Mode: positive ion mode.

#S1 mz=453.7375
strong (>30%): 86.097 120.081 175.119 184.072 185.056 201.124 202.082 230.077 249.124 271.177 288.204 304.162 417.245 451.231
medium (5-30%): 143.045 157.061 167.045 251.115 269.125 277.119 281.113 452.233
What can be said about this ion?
Low-mass fragments fit 143.045 C5H7N2O3+, 120.081 C8H10N+, 86.097 C5H12N+. tR 3.9 min.

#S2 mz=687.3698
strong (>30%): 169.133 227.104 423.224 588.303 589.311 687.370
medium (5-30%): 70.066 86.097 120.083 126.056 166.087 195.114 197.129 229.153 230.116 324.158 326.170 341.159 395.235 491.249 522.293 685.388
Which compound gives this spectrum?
Low-mass fragments fit 166.087 C9H12NO2+, 126.056 C6H8NO2+, 86.097 C5H12N+, 70.066 C4H8N+. tR 3.9 min.

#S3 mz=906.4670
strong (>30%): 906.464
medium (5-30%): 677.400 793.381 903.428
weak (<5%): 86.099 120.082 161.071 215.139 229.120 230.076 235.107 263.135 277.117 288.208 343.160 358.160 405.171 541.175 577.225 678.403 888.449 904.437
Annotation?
Ion formula probably C40H64N11O13+. This spectrum alone may not be enough to confirm it. Estimated probability 0.64. tR 4.0 min.
Peak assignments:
120.082 = C8H10N+
161.071 = C9H9N2O+
215.139 = C10H19N2O3+
288.208 = C17H26N3O+
793.381 = C34H53N10O12+
906.464 = C40H64N11O13+ (precursor)

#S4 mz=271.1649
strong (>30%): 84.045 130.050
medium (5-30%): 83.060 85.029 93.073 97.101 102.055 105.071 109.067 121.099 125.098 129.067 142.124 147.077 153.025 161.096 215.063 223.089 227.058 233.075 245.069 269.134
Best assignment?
C13H23N2O4+; most likely C13H22N2O4 as [M+H]+. No structure assigned. Likely class: Carboxylic acids and derivatives. Estimated probability 0.88. tR 4.0 min.
Peak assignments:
83.060 = C4H7N2+
84.045 = C4H6NO+
85.029 = C4H5O2+
97.101 = C7H13+
102.055 = C4H8NO2+
105.071 = C8H9+
129.067 = C5H9N2O2+
130.050 = C5H8NO3+
147.077 = C5H11N2O3+
161.096 = C11H13O+

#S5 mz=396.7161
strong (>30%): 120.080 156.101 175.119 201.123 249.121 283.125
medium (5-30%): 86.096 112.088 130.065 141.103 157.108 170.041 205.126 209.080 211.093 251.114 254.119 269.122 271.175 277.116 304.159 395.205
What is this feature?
Low-mass fragments fit 141.103 C7H13N2O+, 130.065 C9H8N+, 120.080 C8H10N+, 86.096 C5H12N+. tR 4.0 min.

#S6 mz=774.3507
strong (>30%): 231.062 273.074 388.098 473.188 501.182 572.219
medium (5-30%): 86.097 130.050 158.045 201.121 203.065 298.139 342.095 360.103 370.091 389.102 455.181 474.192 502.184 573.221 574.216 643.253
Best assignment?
Low-mass fragments fit 130.050 C5H8NO3+, 86.097 C5H12N+. tR 4.1 min.

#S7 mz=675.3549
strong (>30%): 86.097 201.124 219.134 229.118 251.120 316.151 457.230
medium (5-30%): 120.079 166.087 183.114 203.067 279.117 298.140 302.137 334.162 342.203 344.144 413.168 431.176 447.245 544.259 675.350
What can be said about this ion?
Ion formula probably C29H51N6O12+. Estimated probability 0.56. tR 4.1 min.
Ranked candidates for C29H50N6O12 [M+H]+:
22% CC(C)CC(NC(=O)C(N)CC(=O)O)C(=O)NC(CCC(=O)O)C(=O)NC(C(=O)NC(C(=O)NC(C(=O)O)C(C)O)C(C)C)C(C)C
3% CCC(C)C(N)C(=O)NC(CC(=O)O)C(=O)NC(CC(=O)O)C(=O)NC(CO)C(=O)NC(CC(C)C)C(=O)NC(C(=O)O)C(C)CC (in silico)
75% something else
Peak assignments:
86.097 = C5H12N+
166.087 = C9H12NO2+
183.114 = C9H15N2O2+
201.124 = C9H17N2O3+
279.117 = C22H15+
298.140 = C13H20N3O5+
316.151 = C13H22N3O6+
334.162 = C13H24N3O7+
342.203 = C16H28N3O5+
544.259 = C23H38N5O10+
675.350 = C29H51N6O12+ (precursor)

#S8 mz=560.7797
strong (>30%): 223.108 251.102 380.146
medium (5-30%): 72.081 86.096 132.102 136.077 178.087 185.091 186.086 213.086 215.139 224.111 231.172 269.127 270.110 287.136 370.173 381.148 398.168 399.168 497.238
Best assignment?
Low-mass fragments fit 136.077 C8H10NO+, 86.096 C5H12N+, 72.081 C4H10N+. tR 4.2 min.

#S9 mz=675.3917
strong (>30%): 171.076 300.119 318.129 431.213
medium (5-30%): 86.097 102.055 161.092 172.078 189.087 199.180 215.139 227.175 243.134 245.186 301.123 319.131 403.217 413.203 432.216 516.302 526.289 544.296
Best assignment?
C30H55N6O11+; most likely C30H54N6O11 as [M+H]+. No structure assigned. Likely class: Carboxylic acids and derivatives. Estimated probability 0.84. tR 4.2 min.
Peak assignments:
86.097 = C5H12N+
102.055 = C4H8NO2+
161.092 = C6H13N2O3+
171.076 = C7H11N2O3+
199.180 = C11H23N2O+
215.139 = C10H19N2O3+
227.175 = C12H23N2O2+
245.186 = C12H25N2O3+
300.119 = C12H18N3O6+
431.213 = C18H31N4O8+
516.302 = C23H42N5O8+
544.296 = C24H42N5O9+

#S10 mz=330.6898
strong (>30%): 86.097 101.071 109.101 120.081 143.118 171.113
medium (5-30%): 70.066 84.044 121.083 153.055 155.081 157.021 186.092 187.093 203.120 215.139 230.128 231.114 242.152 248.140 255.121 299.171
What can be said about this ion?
Low-mass fragments fit 120.081 C8H10N+, 109.101 C8H13+, 101.071 C4H9N2O+, 86.097 C5H12N+, 84.044 C4H6NO+. tR 4.3 min.

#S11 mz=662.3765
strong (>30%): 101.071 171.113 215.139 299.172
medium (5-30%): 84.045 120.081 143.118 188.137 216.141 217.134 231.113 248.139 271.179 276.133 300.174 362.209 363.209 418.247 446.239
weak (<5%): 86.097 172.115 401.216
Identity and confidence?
Low-mass fragments fit 120.081 C8H10N+, 101.071 C4H9N2O+, 84.045 C4H6NO+. tR 4.3 min.

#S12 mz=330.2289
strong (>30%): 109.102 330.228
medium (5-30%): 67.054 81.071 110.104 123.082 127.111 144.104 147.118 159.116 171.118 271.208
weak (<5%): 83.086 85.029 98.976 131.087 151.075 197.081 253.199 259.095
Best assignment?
Ion formula probably C17H32NO5+. This spectrum alone may not be enough to confirm it. Estimated probability 0.53. tR 4.3 min.
Peak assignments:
67.054 = C5H7+
81.071 = C6H9+
83.086 = C6H11+
85.029 = C4H5O2+
109.102 = C8H13+
127.111 = C8H15O+
151.075 = C9H11O2+
171.118 = C13H15+
330.228 = C17H32NO5+ (precursor)

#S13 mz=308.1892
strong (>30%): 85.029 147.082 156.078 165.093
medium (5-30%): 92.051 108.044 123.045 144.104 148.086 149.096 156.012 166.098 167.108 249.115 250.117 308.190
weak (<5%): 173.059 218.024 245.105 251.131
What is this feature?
Losses from the precursor: C3H9N to 249.115. Low-mass fragments fit 85.029 C4H5O2+. tR 4.4 min.

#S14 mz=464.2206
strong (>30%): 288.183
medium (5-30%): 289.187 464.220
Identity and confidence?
Candidate ion formulas, none certain: C24H35NO6P+ 0.13. tR 4.7 min.

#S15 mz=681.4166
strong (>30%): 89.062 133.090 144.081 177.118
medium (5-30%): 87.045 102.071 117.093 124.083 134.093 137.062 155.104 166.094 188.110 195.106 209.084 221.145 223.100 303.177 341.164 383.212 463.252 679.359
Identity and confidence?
Low-mass fragments fit 144.081 C10H10N+, 87.045 C4H7O2+. tR 4.7 min.

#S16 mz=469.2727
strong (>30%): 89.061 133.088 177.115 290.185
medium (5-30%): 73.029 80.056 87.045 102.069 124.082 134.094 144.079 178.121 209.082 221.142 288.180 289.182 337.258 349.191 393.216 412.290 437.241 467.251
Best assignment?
Low-mass fragments fit 87.045 C4H7O2+, 73.029 C3H5O2+. tR 4.7 min.

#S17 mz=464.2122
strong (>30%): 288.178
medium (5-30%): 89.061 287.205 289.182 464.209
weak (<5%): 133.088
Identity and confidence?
Losses from the precursor: C6H8O6 to 288.178. Low-mass fragments fit 89.061 C4H9O2+. tR 4.7 min.

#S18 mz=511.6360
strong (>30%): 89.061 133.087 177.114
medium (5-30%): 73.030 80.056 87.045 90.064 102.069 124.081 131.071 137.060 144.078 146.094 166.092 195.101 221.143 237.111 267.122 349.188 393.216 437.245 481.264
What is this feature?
Low-mass fragments fit 133.087 C6H13O3+, 131.071 C6H11O3+, 89.061 C4H9O2+. tR 4.8 min.

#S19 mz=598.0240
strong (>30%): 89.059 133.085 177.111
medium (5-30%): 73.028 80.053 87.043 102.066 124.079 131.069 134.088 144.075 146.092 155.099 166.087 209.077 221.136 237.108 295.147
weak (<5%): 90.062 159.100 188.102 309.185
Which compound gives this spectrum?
Low-mass fragments fit 89.059 C4H9O2+, 87.043 C4H7O2+, 73.028 C3H5O2+. tR 4.9 min.

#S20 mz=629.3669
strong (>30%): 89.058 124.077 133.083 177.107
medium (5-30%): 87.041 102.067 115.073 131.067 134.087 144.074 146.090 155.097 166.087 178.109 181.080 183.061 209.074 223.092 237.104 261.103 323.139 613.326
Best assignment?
Low-mass fragments fit 124.077 C7H10NO+. tR 5.0 min.

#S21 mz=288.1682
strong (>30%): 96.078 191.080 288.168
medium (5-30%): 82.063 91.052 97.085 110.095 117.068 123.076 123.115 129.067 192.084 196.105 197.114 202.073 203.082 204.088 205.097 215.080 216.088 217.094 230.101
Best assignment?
No confident match or formula. tR 5.0 min.

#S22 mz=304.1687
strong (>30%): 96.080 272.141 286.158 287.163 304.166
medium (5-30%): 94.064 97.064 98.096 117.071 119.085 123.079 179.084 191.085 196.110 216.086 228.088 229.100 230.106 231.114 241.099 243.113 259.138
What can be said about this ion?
Losses from the precursor: H2O to 286.158, CH4O to 272.141. Low-mass fragments fit 98.096 C6H12N+. Candidate ion formulas, none certain: C14H27NO4P+ 0.37. tR 5.1 min.

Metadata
Organism or sample type: Homo sapiens
Instrument: maXis
This injection: material: feces (swab extract); extract: 90% ethanol, resuspended in 50% methanol; method: C18 RP-UHPLC, positive ESI, Bruker maXis Impact HD
Title: feeding study
Tags: human, fecal, swab wash test
MassIVE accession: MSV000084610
